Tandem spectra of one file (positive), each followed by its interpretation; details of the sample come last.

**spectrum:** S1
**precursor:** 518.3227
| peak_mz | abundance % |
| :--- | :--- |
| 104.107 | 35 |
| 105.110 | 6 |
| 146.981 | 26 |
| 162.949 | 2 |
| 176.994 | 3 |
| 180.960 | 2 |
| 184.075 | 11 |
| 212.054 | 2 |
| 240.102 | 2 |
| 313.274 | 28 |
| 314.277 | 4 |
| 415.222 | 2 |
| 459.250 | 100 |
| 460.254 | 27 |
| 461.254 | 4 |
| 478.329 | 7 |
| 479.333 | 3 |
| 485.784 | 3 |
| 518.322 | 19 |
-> Ion formula C24H50NNaO7P+; adduct and structure open. Elutes at 352 s.

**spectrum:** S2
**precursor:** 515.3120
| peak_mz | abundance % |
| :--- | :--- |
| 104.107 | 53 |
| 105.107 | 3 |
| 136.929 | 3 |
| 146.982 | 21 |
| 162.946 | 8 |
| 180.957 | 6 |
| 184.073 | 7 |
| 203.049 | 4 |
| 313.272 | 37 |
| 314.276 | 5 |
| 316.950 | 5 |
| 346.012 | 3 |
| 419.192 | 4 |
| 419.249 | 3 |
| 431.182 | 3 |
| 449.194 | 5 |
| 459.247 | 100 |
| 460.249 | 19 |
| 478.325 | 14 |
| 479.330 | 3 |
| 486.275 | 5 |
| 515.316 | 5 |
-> Mass differences fit C4H8 to 459.247. Fragments with one fitting formula: 104.107 C5H14NO+. Elutes at 355 s.

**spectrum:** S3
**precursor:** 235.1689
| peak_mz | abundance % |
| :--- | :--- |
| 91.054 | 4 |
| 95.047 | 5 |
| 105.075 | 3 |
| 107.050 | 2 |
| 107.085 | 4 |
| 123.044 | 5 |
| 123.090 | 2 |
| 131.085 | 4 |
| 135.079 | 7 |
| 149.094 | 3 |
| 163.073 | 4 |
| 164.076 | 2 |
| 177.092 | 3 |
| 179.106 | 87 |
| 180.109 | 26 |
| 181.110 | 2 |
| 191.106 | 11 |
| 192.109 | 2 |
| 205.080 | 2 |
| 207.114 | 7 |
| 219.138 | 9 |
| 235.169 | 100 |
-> Likely formula C15H22O2 ([M+H]+, ion C15H23O2+). This scan alone may not settle the call. Elutes at 361 s.
Peak assignments: 91.054 = C7H7+; 107.085 = C8H11+; 131.085 = C10H11+; 135.079 = C9H11O+; 179.106 = C11H15O2+ (C4H8 lost); 191.106 = C12H15O2+ (C3H8 lost); 219.138 = C14H19O2+ (CH4 lost); 235.169 = C15H23O2+ (precursor)

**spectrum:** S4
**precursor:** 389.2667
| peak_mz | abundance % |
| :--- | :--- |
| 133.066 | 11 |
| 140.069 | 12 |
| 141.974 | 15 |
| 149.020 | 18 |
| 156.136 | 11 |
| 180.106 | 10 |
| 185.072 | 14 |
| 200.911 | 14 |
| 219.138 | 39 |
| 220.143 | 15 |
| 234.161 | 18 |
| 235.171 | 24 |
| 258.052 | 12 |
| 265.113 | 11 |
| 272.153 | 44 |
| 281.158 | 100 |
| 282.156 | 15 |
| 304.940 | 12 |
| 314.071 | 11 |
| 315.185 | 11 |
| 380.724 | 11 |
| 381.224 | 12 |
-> Tentative composition C24H37O4+. This scan alone may not settle the call. Some main peaks are unassigned, so the spectrum may be mixed. Elutes at 362 s.

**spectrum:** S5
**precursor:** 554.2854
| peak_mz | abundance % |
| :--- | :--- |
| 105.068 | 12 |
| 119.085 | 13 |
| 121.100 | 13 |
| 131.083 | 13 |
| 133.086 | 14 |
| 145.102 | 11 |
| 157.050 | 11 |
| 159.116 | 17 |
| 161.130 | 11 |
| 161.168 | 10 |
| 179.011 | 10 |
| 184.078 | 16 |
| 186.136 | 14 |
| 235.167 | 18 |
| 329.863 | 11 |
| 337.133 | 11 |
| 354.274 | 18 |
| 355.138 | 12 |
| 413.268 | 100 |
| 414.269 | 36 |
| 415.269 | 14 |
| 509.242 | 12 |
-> Fragments with one fitting formula: 159.116 C12H15+, 133.086 C6H13O3+, 121.100 C9H13+, 119.085 C9H11+. Elutes at 362 s.

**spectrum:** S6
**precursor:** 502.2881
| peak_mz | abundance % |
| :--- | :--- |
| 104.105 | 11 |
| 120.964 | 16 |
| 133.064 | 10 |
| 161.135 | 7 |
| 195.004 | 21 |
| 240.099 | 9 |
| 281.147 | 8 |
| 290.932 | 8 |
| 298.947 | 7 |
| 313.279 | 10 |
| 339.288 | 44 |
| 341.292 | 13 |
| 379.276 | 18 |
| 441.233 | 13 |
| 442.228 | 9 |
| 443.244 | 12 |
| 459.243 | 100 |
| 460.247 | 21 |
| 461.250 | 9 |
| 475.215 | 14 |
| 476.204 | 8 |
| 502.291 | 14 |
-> Ion formula C23H46NNaO7P+; adduct and structure open. Elutes at 369 s.

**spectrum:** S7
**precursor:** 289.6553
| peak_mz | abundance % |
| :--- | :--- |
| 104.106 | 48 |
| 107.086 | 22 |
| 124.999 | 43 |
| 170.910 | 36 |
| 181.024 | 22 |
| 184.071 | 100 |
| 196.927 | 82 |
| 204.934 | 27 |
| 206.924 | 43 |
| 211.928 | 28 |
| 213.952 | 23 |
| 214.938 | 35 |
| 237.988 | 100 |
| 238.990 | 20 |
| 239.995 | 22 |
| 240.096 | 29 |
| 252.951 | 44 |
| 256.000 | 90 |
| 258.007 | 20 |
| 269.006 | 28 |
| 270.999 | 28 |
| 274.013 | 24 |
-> Unassigned. Elutes at 373 s.

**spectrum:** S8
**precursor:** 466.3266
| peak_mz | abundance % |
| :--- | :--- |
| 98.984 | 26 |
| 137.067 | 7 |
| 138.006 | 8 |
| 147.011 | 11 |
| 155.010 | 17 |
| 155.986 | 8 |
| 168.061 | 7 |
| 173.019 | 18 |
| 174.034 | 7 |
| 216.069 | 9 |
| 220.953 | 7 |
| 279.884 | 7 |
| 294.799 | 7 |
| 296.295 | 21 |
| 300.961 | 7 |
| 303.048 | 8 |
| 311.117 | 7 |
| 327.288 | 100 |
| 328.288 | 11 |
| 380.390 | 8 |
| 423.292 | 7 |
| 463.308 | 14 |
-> Tentative composition C23H49NO6P+. Elutes at 375 s.
Peak assignments: 98.984 = H4O4P+; 155.010 = C3H8O5P+; 173.019 = C3H10O6P+; 327.288 = C20H39O3+

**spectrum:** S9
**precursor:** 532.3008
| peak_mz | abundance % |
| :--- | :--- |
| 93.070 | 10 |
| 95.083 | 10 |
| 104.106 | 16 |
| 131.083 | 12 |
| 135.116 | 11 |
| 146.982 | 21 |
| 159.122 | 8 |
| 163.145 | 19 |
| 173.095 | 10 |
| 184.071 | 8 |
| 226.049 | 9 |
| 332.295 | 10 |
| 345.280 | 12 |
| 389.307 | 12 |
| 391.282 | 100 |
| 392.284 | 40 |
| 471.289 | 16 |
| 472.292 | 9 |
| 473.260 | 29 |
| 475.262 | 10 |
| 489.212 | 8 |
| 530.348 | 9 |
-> Tentative composition C26H47NO8P+. This scan alone may not settle the call. Elutes at 380 s.

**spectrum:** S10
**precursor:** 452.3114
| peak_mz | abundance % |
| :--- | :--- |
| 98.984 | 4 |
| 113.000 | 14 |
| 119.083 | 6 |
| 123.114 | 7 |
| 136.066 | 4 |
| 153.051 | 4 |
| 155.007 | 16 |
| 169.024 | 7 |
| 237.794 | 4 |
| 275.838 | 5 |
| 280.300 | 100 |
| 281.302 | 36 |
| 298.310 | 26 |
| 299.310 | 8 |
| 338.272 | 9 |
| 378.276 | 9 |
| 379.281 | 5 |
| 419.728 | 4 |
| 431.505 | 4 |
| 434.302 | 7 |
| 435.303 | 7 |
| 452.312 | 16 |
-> A weak lead: LPE O-17:1, C22H46NO6P, [M+H]+. This scan alone may not settle the call. Elutes at 385 s.
Peak assignments: 98.984 = H4O4P+; 280.300 = C19H38N+; 298.310 = C19H40NO+; 378.276 = C19H41NO4P+ (C3H6O2 lost); 434.302 = C22H45NO5P+ (H2O lost); 452.312 = C22H47NO6P+ (precursor)

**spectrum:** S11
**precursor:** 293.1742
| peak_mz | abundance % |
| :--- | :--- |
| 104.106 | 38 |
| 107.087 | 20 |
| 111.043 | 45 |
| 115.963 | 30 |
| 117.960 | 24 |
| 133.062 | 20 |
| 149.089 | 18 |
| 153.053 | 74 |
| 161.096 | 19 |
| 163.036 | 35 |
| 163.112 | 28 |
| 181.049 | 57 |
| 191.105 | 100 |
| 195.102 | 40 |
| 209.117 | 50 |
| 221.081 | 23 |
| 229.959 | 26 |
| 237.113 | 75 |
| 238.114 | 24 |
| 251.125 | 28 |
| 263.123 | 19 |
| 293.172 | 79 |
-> Tentative composition C17H25O4+. Elutes at 388 s.

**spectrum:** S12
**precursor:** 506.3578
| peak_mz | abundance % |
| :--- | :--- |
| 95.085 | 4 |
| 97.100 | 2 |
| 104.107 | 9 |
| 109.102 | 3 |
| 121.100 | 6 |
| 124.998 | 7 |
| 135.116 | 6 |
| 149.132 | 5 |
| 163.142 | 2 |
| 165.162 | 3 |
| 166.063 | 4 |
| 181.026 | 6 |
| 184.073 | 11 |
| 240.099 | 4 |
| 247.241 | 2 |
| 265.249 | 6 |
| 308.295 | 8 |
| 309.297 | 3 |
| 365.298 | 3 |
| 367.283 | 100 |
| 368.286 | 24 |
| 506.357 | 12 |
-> Ion formula C26H53NO6P+; adduct and structure open. Elutes at 389 s.

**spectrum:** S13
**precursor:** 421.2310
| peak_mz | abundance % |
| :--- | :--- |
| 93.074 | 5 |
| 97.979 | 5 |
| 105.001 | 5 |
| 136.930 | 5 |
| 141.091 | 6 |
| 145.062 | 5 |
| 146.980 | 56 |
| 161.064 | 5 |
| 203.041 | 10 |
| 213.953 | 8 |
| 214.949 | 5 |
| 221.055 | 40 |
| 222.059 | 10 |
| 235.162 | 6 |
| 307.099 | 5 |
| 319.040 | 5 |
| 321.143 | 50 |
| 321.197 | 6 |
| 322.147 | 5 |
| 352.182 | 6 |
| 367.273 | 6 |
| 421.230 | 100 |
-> Tentatively Tri(butoxyethyl)phosphate, CCCCOCCOP(=O)(OCCOCCCC)OCCOCCCC (C18H39O7P, [M+Na]+). Likely class: Organic phosphoric acids and derivatives. Elutes at 390 s.
Peak assignments: 141.091 = C8H13O2+; 146.980 = C2H5NaO4P+; 221.055 = C6H15NaO5P+; 321.143 = C12H27NaO6P+; 421.230 = C18H39NaO7P+ (precursor)
Possible structures for C18H39O7P [M+Na]+ (probability): 0.63 Tri(butoxyethyl)phosphate, CCCCOCCOP(=O)(OCCOCCCC)OCCOCCCC; 0.37 not listed

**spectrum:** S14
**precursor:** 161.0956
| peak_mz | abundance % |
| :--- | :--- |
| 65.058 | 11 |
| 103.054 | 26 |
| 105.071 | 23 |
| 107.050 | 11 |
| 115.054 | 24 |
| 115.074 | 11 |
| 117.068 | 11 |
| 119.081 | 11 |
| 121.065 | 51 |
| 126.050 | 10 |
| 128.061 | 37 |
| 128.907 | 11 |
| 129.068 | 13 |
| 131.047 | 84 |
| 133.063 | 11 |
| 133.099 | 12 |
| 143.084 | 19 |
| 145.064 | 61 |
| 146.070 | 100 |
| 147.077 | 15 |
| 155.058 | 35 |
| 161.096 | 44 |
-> Ion formula C11H13O+; adduct and structure open. May be an in-source fragment. Elutes at 391 s.
Peak assignments: 103.054 = C8H7+ (C3H6O lost); 115.054 = C9H7+ (C2H6O lost); 117.068 = C9H9+ (C2H4O lost); 121.065 = C8H9O+ (C3H4 lost); 128.061 = C10H8+•; 131.047 = C9H7O+ (C2H6 lost); 143.084 = C11H11+ (H2O lost); 145.064 = C10H9O+ (CH4 lost); 161.096 = C11H13O+ (precursor)

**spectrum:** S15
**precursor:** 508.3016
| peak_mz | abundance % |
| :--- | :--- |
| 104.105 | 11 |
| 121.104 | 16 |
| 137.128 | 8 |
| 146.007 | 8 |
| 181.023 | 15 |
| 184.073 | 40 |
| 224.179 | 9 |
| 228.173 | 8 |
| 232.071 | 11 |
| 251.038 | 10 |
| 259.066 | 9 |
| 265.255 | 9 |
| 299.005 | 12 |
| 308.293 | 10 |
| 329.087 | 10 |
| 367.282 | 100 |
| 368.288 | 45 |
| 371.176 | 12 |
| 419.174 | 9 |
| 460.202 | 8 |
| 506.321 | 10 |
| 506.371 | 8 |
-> Tentative composition C24H47NO8P+. Likely class: Glycerophospholipids. Elutes at 392 s.
Peak assignments: 146.007 = C4H4NO5+; 184.073 = C5H15NO4P+; 228.173 = C16H22N+; 232.071 = C9H15NO4P+; 308.293 = C20H38NO+; 367.282 = C22H39O4+

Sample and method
Organism or sample type: Homo sapiens
MS platform: maXis
Material: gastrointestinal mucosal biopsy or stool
Method: organic extract, maXis
Title: Human dataset
